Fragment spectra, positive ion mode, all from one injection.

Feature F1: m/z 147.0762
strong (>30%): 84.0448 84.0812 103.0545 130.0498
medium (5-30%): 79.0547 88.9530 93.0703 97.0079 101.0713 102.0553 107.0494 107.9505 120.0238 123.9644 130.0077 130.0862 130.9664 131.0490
Likely Glutamine, NC(=O)CCC(N)C(=O)O (C5H10N2O3, [M+H]+). It comes off at 29 s.

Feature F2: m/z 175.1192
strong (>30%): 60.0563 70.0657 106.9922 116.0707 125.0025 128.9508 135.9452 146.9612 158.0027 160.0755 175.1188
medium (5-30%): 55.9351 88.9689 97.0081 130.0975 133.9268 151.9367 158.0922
Tentative composition C6H15N4O2+. Much of the strong signal is not assigned to this ion. It comes off at 30 s.

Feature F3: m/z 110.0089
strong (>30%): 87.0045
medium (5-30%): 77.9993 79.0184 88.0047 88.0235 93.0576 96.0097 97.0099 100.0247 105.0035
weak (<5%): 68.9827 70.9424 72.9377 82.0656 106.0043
Likely magnesium adduct ion: MgC3H4NO2+. It comes off at 26 s.

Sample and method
Source: Homo sapiens
Mass spectrometer: Q Exactive
Material: blood plasma
Data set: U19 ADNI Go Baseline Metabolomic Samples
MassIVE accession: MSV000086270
